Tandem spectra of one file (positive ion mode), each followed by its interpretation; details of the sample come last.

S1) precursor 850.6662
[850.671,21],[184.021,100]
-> Ion formula probably C50H93NO7P+. A better scan would help confirm this. Some main peaks are unassigned, so the spectrum may be mixed. Retention 1372 s.

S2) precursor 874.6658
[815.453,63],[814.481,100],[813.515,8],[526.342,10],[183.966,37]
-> Ion formula probably C52H93NO7P+. A better scan would help confirm this. Some main peaks are unassigned, so the spectrum may be mixed. Retention 1372 s.

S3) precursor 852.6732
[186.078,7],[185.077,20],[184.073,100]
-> Probably PC O-42:5, C50H92NO7P, as [M+H]+. What was isolated is the M+2 isotope of that ion. (p = 0.76). Retention 1373 s.

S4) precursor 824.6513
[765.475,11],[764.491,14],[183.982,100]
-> Ion formula probably C48H91NO7P+. Some main peaks are unassigned, so the spectrum may be mixed. Retention 1375 s.

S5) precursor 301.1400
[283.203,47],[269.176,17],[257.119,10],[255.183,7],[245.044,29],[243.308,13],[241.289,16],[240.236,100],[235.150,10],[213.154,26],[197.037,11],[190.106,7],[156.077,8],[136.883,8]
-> Ion formula probably C16H22NaO4+. A better scan would help confirm this. Retention 1375 s.

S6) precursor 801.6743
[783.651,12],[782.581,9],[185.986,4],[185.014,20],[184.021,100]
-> Ion formula probably C46H92N2O6P+. What was isolated is the M+2 isotope of that ion. Retention 1377 s.

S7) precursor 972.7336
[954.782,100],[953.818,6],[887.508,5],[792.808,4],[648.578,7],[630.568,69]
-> Ion formula probably C54H102NO13+. A better scan would help confirm this. Some main peaks are unassigned, so the spectrum may be mixed. Retention 1380 s.

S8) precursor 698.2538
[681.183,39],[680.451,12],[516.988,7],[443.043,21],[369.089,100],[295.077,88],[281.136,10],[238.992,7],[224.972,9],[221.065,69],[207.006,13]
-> Likely siloxane background ion. A better scan would help confirm this. (p = 0.93). Retention 1382 s.

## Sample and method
Source: Homo sapiens
Mass spectrometer: LTQ Velos ETD
Material: blood plasma
Clinical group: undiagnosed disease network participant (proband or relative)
Method: LC-MS/MS lipidomics positive mode
Data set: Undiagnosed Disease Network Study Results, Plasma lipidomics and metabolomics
